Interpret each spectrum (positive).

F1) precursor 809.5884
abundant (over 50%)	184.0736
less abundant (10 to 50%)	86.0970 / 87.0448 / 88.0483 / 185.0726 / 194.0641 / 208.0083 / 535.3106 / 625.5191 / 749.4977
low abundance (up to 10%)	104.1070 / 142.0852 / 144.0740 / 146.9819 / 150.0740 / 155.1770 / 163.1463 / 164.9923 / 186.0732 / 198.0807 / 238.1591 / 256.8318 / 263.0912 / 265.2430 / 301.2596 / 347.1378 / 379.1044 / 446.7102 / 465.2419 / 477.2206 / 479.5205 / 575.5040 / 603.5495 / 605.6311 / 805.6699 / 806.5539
Ion formula probably C45H82N2O8P+. This scan alone may not settle the call. Elutes at 9.4 min.
Peaks:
- 86.0970 = C5H12N+
- 87.0448 = C4H7O2+
- 104.1070 = C5H14NO+
- 142.0852 = C7H12NO2+
- 184.0736 = C5H15NO4P+
- 238.1591 = C17H20N+
- 379.1044 = C17H20N2O6P+
- 465.2419 = C25H38O6P+
- 479.5205 = C33H67O+
- 535.3106 = C25H48N2O8P+

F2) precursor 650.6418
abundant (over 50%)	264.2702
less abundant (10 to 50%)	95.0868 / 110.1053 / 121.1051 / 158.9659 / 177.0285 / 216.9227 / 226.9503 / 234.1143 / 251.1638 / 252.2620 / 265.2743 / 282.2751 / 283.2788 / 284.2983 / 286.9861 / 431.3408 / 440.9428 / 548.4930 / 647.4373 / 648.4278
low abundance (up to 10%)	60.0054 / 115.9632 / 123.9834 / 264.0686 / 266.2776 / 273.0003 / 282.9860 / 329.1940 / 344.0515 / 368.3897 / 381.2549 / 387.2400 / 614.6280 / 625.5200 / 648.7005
Probably Cer 42:1;O2, C42H83NO3, as [M+H]+. Some main peaks are unassigned, so the spectrum may be mixed. Elutes at 13.0 min.

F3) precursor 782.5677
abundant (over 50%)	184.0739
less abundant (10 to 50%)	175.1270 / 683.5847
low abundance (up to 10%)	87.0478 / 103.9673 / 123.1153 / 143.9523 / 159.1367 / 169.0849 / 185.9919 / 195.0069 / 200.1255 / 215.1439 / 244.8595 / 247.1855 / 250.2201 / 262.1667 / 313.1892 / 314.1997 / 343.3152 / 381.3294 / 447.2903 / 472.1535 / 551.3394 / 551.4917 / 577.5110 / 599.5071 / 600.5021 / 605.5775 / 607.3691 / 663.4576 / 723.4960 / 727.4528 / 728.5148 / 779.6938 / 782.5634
C44H81NO8P+; most likely C44H80NO8P as [M+H]+. No structure assigned. Class: Glycerophospholipids. Elutes at 10.1 min.
Peaks:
- 159.1367 = C9H19O2+
- 169.0849 = C9H13O3+
- 184.0739 = C5H15NO4P+
- 215.1439 = C15H19O+
- 262.1667 = C12H24NO5+
- 600.5021 = C38H66NO4+ (loss of C6H15O4P)
- 723.4960 = C41H72O8P+ (loss of C3H9N)
- 782.5634 = C44H81NO8P+ (precursor)

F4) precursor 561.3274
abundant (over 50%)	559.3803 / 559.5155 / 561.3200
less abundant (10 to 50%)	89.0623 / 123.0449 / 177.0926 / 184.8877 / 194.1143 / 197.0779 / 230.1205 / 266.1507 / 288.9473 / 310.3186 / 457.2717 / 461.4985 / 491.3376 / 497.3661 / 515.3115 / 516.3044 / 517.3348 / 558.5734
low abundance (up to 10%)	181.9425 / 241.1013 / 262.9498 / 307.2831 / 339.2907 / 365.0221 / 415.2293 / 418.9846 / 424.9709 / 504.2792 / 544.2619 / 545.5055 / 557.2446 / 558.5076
Losses from the precursor: CO2 to 517.3348, CH3NO to 516.3044. Small ions: 123.0449 C7H7O2+. Formula: undetermined. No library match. Elutes at 12.8 min.

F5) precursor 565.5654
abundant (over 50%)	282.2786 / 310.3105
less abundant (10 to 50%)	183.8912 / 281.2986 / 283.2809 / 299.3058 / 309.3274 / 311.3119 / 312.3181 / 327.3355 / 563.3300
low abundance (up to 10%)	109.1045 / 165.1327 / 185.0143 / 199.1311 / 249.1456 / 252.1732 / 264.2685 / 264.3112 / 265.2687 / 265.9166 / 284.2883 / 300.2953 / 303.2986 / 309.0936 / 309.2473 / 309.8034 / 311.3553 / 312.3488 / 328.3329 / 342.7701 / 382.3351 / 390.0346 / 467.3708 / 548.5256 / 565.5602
[M+H]+ of C36H72N2O2; a weak lead is N-[2-(hexadecanoylamino)ethyl]octadecanamide, CCCCCCCCCCCCCCCCCC(=O)NCCNC(=O)CCCCCCCCCCCCCCC or something close to it. Elutes at 10.2 min.
Peaks:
- 264.2685 = C18H34N+
- 282.2786 = C18H36NO+
- 299.3058 = C18H39N2O+
- 303.2986 = C17H39N2O2+
- 309.3274 = C20H41N2+
- 310.3105 = C20H40NO+
- 327.3355 = C20H43N2O+
- 565.5602 = C36H73N2O2+ (precursor)
Chance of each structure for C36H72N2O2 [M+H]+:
- N-[2-(hexadecanoylamino)ethyl]octadecanamide, CCCCCCCCCCCCCCCCCC(=O)NCCNC(=O)CCCCCCCCCCCCCCC: 68%
- not listed: 32%

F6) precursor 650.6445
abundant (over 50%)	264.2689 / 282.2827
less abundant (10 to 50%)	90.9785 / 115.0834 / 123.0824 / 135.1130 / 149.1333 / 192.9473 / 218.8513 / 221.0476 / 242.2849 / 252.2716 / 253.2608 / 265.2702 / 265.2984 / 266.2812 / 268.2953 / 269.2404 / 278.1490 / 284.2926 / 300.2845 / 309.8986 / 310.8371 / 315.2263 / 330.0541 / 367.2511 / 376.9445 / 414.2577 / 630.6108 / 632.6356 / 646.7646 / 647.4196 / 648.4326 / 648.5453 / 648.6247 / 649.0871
C42H84NO3+; most likely C42H83NO3 as [M+H]+. No structure assigned. Some main peaks are unassigned, so the spectrum may be mixed. Elutes at 12.8 min.

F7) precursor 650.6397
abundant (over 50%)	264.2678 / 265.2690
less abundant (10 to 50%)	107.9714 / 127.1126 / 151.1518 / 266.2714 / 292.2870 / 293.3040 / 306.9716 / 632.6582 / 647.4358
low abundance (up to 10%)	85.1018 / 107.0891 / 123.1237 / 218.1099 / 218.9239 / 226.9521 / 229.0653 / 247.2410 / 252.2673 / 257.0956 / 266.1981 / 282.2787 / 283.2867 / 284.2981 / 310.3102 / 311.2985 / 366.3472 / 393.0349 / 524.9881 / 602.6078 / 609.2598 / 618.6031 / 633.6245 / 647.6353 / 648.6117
The ion is C42H84NO3+. This scan alone may not settle the call. Some main peaks are unassigned, so the spectrum may be mixed. Elutes at 12.8 min.

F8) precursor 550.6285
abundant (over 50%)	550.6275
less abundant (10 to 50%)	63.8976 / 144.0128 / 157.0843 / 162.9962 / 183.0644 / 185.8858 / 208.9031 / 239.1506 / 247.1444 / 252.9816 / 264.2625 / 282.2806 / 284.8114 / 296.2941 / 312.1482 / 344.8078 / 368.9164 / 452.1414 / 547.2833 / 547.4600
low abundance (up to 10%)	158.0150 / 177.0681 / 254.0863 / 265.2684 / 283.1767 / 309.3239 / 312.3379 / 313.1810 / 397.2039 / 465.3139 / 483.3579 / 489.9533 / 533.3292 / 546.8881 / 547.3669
Ion formula probably C38H80N+. Some main peaks are unassigned, so the spectrum may be mixed. Elutes at 11.5 min.

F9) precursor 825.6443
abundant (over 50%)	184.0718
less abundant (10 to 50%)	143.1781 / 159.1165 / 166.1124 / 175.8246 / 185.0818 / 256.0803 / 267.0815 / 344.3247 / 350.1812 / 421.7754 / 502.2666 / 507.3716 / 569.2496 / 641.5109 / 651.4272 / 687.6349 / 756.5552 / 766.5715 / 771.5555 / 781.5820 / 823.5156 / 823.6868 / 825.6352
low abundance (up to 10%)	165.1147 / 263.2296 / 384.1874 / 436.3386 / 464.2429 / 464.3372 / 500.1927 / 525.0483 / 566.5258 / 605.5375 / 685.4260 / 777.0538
A weak lead: SM 42:4;O3, C47H89N2O7P, [M+H]+. This scan alone may not settle the call. Elutes at 8.8 min.
Peaks:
- 159.1165 = C12H15+
- 185.0818 = C9H13O4+
- 766.5715 = C44H81NO7P+ (loss of C3H9N)
- 781.5820 = C44H82N2O7P+ (loss of C3H8)

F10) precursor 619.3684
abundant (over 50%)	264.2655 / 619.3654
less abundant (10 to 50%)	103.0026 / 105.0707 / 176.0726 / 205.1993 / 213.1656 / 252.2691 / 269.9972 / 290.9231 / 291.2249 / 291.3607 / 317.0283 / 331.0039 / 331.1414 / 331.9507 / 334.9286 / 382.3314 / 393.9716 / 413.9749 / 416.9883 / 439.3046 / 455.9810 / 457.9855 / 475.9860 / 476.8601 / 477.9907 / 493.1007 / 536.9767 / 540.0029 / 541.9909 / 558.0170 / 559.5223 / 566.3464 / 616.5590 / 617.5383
Losses from the precursor: C6H12O6 to 439.3046. Small ions: 105.0707 C8H9+, 103.0026 C3H3O4+. Formula: undetermined. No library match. Elutes at 10.6 min.

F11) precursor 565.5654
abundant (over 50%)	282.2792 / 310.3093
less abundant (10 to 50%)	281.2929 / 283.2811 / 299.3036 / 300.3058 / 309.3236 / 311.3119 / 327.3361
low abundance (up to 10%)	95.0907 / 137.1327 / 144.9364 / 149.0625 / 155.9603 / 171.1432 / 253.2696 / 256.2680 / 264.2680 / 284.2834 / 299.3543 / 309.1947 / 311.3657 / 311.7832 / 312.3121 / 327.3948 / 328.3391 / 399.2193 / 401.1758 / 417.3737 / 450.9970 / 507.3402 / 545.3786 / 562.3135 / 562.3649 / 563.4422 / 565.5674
Likely N-[2-(hexadecanoylamino)ethyl]octadecanamide, CCCCCCCCCCCCCCCCCC(=O)NCCNC(=O)CCCCCCCCCCCCCCC or a close isomer (C36H72N2O2, [M+H]+). Elutes at 10.3 min.
Peaks:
- 281.2929 = C18H37N2+
- 282.2792 = C18H36NO+
- 299.3036 = C18H39N2O+
- 310.3093 = C20H40NO+
- 327.3361 = C20H43N2O+
- 565.5674 = C36H73N2O2+ (precursor)
Chance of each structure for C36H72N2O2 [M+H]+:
- N-[2-(hexadecanoylamino)ethyl]octadecanamide, CCCCCCCCCCCCCCCCCC(=O)NCCNC(=O)CCCCCCCCCCCCCCC: 72%
- not listed: 28%

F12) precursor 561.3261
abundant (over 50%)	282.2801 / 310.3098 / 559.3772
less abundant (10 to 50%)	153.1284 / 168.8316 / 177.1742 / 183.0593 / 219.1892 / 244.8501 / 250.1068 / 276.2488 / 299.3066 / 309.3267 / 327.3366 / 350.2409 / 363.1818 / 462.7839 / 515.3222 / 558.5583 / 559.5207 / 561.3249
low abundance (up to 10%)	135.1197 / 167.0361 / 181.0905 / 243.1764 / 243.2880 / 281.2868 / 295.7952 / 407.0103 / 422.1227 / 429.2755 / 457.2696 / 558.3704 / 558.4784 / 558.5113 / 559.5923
Losses from the precursor: CH2O2 to 515.3222. Small ions: 153.1284 C10H17O+. Formula: undetermined. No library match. Elutes at 10.3 min.

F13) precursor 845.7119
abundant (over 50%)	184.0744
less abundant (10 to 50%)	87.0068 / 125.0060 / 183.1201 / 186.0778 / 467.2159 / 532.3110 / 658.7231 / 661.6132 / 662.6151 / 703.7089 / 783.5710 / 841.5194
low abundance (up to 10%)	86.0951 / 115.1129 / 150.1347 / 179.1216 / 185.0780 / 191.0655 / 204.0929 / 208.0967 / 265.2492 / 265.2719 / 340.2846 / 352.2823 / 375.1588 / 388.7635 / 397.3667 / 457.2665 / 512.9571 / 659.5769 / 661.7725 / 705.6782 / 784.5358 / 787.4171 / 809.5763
Probably PC O-40:2, C48H94NO7P, as [M+NH4]+. Elutes at 8.9 min.
Peaks:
- 87.0068 = C3H3O3+
- 115.1129 = C7H15O+
- 208.0967 = C11H14NO3+
- 340.2846 = C20H38NO3+
- 352.2823 = C21H38NO3+
- 397.3667 = C25H49O3+
- 658.7231 = C46H92N+ (loss of C2H6NO7P)
- 703.7089 = C46H91N2O2+ (loss of C2H7O5P)

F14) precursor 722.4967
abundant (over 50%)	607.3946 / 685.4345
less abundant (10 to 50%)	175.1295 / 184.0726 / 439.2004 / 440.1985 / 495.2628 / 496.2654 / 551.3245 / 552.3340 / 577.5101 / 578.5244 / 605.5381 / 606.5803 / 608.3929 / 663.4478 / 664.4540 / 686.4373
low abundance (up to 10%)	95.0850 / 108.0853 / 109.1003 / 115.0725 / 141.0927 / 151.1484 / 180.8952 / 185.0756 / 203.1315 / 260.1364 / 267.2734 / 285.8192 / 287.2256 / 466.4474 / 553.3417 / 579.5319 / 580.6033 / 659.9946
Ion formula probably C37H73NO10P+. Elutes at 9.6 min.
Peaks:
- 95.0850 = C7H11+
- 109.1003 = C8H13+
- 151.1484 = C11H19+
- 184.0726 = C5H15NO4P+
- 496.2654 = C22H43NO9P+
- 552.3340 = C26H51NO9P+ (loss of C11H22O)
- 605.5381 = C35H73O7+ (loss of C2NO3P)
- 607.3946 = C31H60O9P+ (loss of C6H13NO)
- 608.3929 = C30H59NO9P+ (loss of C7H14O)
- 664.4540 = C34H67NO9P+ (loss of C3H6O)

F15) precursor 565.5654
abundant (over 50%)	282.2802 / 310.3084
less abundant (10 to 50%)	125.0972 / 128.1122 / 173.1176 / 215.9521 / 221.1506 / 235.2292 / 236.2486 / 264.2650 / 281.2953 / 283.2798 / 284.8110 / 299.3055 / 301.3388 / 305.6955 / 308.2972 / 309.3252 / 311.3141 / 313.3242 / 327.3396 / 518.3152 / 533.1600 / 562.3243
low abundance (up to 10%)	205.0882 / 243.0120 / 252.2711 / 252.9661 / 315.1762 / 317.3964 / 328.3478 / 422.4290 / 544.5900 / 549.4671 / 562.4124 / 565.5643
Ion formula probably C36H73N2O2+. Elutes at 10.2 min.
Peaks:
- 125.0972 = C8H13O+
- 281.2953 = C18H37N2+
- 282.2802 = C18H36NO+
- 299.3055 = C18H39N2O+
- 308.2972 = C20H38NO+
- 309.3252 = C20H41N2+
- 310.3084 = C20H40NO+
- 327.3396 = C20H43N2O+
- 565.5643 = C36H73N2O2+ (precursor)
Chance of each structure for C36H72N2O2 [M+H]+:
- N-[2-(hexadecanoylamino)ethyl]octadecanamide, CCCCCCCCCCCCCCCCCC(=O)NCCNC(=O)CCCCCCCCCCCCCCC: 37%
- N-[4-(hexadecanoylamino)butyl]hexadecanamide, CCCCCCCCCCCCCCCC(=O)NCCCCNC(=O)CCCCCCCCCCCCCCC: 3%
- not listed: 60%

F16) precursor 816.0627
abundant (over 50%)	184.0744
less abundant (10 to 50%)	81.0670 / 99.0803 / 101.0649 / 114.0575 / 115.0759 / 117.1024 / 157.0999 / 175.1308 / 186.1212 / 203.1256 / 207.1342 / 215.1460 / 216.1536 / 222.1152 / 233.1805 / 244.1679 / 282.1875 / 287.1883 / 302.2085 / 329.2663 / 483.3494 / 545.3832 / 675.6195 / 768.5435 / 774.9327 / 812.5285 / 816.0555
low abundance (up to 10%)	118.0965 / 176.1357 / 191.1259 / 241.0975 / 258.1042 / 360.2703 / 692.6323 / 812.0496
Small ions: 118.0965 C4H12N3O+, 117.1024 C5H13N2O+. Formula: undetermined. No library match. Elutes at 10.2 min.

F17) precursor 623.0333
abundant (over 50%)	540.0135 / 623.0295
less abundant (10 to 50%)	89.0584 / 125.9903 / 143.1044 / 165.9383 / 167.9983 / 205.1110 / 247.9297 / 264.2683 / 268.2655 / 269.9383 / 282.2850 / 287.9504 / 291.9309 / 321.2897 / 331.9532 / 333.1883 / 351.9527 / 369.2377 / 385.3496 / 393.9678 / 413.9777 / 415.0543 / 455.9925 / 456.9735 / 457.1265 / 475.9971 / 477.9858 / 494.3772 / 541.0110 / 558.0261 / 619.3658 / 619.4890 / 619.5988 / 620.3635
Small ions: 89.0584 C4H9O2+. Commonly read as 89.0584 (polyethylene glycol unit), though other structures fit. Formula: undetermined. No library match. Elutes at 10.1 min.

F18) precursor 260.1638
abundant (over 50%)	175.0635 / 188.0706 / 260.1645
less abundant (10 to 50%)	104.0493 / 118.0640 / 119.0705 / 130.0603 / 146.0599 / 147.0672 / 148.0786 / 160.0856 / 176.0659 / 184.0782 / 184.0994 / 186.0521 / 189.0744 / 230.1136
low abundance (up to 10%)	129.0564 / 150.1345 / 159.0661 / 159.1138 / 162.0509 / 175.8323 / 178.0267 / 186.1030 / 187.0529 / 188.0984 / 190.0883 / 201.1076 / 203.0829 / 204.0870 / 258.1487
C16H22NO2+; most likely C16H21NO2 as [M+H]+. No structure assigned. This scan alone may not settle the call. Elutes at 10.7 min.
Peaks:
- 104.0493 = C7H6N+ (loss of C9H16O2)
- 118.0640 = C8H8N+ (loss of C8H14O2)
- 146.0599 = C9H8NO+ (loss of C7H14O)
- 188.0706 = C11H10NO2+ (loss of C5H12)
- 260.1645 = C16H22NO2+ (precursor)
Chance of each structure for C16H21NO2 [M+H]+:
- 2-heptyl-3-hydroxy-4(1H)-Quinolone, CCCCCCCc1nc2ccccc2c(O)c1O: 31%
- not listed: 69%

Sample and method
Mass spectrometer: maXis
Preparation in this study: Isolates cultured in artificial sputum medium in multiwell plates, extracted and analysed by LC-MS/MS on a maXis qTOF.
Run type: pooled QC
Study: CF Strains ASM Media
Tags: Cystic Fibrosis, isolates, pathogen
